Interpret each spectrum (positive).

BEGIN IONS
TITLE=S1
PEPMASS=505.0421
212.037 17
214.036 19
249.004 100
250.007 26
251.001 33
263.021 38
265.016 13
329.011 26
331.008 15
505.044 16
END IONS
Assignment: Ion C22H20Cl2NaO8+, likely [M+Na]+ of C22H20Cl2O8; structure open. This ion alone may not settle the call. tR 4.8 min.
Assigned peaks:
212.037 = C14H9Cl+•
249.004 = C8H12Cl2NaO3+
251.001 = C13H9Cl2O+
265.016 = C14H11Cl2O+
505.044 = C22H20Cl2NaO8+ precursor

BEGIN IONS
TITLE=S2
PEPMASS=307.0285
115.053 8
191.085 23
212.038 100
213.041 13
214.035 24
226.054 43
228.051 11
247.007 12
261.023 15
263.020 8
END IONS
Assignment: Ion C16H13Cl2O2+, likely [M+H]+ of C16H12Cl2O2; structure open. tR 5.0 min.
Assigned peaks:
115.053 = C9H7+ loss of C7H6Cl2O2
191.085 = C15H11+ loss of CH2Cl2O2
212.038 = C14H9Cl+•
226.054 = C15H11Cl+•
247.007 = C14H9Cl2+ loss of C2H4O2
261.023 = C15H11Cl2+ loss of CH2O2

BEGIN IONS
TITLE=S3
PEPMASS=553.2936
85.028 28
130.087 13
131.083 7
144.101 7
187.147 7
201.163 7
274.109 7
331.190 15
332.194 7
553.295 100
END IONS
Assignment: By mass alone: 144.101 C7H14NO2+, 85.028 C4H5O2+. tR 4.9 min.

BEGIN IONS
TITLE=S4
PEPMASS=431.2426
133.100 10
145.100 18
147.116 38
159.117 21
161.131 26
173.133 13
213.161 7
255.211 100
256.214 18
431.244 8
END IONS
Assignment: [M+H-2H2O]+ of C25H38O8; probably Androsterone glucuronide, CC12CCC3C(CCC4CC(OC5OC(C(=O)O)C(O)C(O)C5O)CCC43C)C1CCC2=O or a near isomer. Likely class: Steroids and steroid derivatives. tR 4.7 min.
Assigned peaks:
133.100 = C10H13+
145.100 = C11H13+
147.116 = C11H15+
159.117 = C12H15+
161.131 = C12H17+
173.133 = C13H17+
255.211 = C19H27+ loss of C6H8O6
431.244 = C25H35O6+ precursor
Structure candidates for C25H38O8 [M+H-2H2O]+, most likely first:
Androsterone glucuronide, CC12CCC3C(CCC4CC(OC5OC(C(=O)O)C(O)C(O)C5O)CCC43C)C1CCC2=O (0.82)
5alpha-dihydrotestosterone 17-O-(beta-glucuronate), CC12CCC(=O)CC1CCC1C2CCC2(C)C(OC3OC(C(=O)O)C(O)C(O)C3O)CCC12 (0.06)
not listed (0.12)

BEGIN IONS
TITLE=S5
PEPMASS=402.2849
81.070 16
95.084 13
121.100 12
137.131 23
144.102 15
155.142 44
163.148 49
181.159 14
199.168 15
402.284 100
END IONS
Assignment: Ion C21H40NO6+, likely [M+H]+ of C21H39NO6; structure open. tR 4.5 min.
Assigned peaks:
81.070 = C6H9+
121.100 = C9H13+
144.102 = C7H14NO2+
155.142 = C10H19O+
163.148 = C12H19+
181.159 = C12H21O+
199.168 = C12H23O2+
402.284 = C21H40NO6+ precursor

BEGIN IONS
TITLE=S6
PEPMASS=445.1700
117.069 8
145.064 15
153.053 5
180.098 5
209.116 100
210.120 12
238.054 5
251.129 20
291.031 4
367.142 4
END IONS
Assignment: Tentative composition C20H29O11+. This ion alone may not settle the call. tR 4.7 min.
Assigned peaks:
117.069 = C9H9+
145.064 = C10H9O+
153.053 = C8H9O3+
209.116 = C12H17O3+

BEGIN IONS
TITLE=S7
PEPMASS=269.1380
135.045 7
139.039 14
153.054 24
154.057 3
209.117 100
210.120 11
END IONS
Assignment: Tentatively CCCCCc1oc(CCC(=O)O)c(C(=O)O)c1C (C14H20O5, [M+H]+). tR 4.7 min.
Assigned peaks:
139.039 = C7H7O3+ loss of C7H14O2
153.054 = C8H9O3+ loss of C6H12O2
209.117 = C12H17O3+ loss of C2H4O2
Structure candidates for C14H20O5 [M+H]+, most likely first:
CCCCCc1oc(CCC(=O)O)c(C(=O)O)c1C (0.53)
not listed (0.47)

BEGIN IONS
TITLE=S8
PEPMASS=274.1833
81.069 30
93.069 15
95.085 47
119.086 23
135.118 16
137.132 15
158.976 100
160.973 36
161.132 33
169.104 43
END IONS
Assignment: Tentative composition C14H28NO2S+. This scan alone may not settle the call. tR 4.7 min.
Assigned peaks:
81.069 = C6H9+ loss of C8H19NO2S
93.069 = C7H9+ loss of C7H19NO2S
95.085 = C7H11+ loss of C7H17NO2S
119.086 = C9H11+ loss of C5H17NO2S
137.132 = C10H17+ loss of C4H11NO2S
161.132 = C12H17+ loss of C2H11NO2S
169.104 = C10H17S+ loss of C4H11NO2

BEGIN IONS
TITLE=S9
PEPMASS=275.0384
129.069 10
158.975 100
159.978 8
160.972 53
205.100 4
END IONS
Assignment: Tentative composition C16H13Cl2+. tR 4.6 min.
Assigned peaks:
129.069 = C10H9+ loss of C6H4Cl2
158.975 = C7H5Cl2+ loss of C9H8

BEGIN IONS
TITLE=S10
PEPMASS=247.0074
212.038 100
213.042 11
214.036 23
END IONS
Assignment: Tentative composition C14H9Cl2+. tR 5.0 min.
Assigned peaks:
212.038 = C14H9Cl+•

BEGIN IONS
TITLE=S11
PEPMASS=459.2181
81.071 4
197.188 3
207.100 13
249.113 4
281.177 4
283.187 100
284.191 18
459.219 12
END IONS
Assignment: Ion C20H36NaO10+, likely [M+Na]+ of C20H36O10; structure open. tR 4.4 min.
Assigned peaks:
207.100 = C12H15O3+
283.187 = C14H28NaO4+ loss of C6H8O6
459.219 = C20H36NaO10+ precursor

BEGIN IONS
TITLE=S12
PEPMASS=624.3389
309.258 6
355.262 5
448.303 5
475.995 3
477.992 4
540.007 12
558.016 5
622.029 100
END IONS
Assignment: Tentative composition C32H50NO11+. This scan alone may not settle the call. Some main peaks are unassigned, so the spectrum may be mixed. tR 4.5 min.

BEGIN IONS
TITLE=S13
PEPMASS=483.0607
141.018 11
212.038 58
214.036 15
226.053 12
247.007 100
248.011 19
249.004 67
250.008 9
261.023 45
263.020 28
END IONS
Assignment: Tentative composition C22H21Cl2O8+. This ion alone may not settle the call. tR 4.8 min.
Assigned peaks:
141.018 = C6H5O4+
212.038 = C14H9Cl+•
226.053 = C15H11Cl+•
247.007 = C14H9Cl2+
261.023 = C15H11Cl2+

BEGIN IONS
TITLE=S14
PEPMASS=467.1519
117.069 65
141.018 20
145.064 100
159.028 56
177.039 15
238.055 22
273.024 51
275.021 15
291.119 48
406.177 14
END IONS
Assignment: Ion C20H28NaO11+, likely [M+Na]+ of C20H28O11; structure open. This scan alone may not settle the call. tR 4.7 min.
Assigned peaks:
117.069 = C9H9+
141.018 = C6H5O4+
145.064 = C10H9O+
159.028 = C6H7O5+
177.039 = C6H9O6+
273.024 = C10H9O9+ loss of C10H19NaO2
291.119 = C14H20NaO5+ loss of C6H8O6

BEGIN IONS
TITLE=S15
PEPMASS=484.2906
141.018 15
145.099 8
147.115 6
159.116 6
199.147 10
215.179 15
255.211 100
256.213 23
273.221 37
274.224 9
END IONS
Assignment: [M+NH4]+ of C25H38O8; probably Androsterone glucuronide, CC12CCC3C(CCC4CC(OC5OC(C(=O)O)C(O)C(O)C5O)CCC43C)C1CCC2=O or a near isomer. Likely class: Steroids and steroid derivatives. tR 4.7 min.
Assigned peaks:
141.018 = C6H5O4+
159.116 = C12H15+
199.147 = C15H19+
215.179 = C16H23+
255.211 = C19H27+
273.221 = C19H29O+
Structure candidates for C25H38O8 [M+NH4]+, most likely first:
Androsterone glucuronide, CC12CCC3C(CCC4CC(OC5OC(C(=O)O)C(O)C(O)C5O)CCC43C)C1CCC2=O (0.75)
5alpha-dihydrotestosterone 17-O-(beta-glucuronate), CC12CCC(=O)CC1CCC1C2CCC2(C)C(OC3OC(C(=O)O)C(O)C(O)C3O)CCC12 (0.05)
not listed (0.20)

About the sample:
Source: Homo sapiens
Instrument: maXis
Material: urine
Treatment: storage in fridge for 24 hours
Data set: Urine Storage Study 5.16.22
